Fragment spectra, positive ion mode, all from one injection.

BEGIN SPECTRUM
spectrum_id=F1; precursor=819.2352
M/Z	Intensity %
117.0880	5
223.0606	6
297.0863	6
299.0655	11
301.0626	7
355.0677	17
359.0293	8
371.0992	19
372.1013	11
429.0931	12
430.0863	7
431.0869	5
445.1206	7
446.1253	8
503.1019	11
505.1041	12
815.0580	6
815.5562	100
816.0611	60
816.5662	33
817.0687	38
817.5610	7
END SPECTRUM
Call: Reads as siloxane background ion. A better scan would help confirm this. (p = 0.93). Elutes at 6.4 min.

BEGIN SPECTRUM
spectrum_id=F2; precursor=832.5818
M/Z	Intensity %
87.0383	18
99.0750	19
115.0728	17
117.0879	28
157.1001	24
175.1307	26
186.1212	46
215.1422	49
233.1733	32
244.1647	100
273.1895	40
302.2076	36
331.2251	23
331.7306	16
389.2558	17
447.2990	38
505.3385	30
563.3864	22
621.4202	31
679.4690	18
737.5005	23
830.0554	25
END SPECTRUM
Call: Tentatively the lipid PC 40:7 (C48H82NO8P, [M+H]+). A better scan would help confirm this. (p = 0.69). Elutes at 6.5 min.
Peaks:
  157.1001 C12H13+
  175.1307 C9H19O3+
  215.1422 C15H19O+
  233.1733 C12H25O4+
  331.2251 C21H31O3+
  505.3385 C30H50O4P+
  679.4690 C39H68O7P+
  737.5005 C42H74O8P+ (C6H9N lost)

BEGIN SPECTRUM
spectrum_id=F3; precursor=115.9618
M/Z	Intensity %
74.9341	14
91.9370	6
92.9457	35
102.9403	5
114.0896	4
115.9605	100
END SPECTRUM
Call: Reads as inorganic or metal-containing ion. A better scan would help confirm this. (p = 0.72). Elutes at 6.6 min.

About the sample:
Organism or sample type: Homo sapiens
Acquired on: maXis
Material: feces
Clinical group: healthy
Dataset: DrugMetabolism
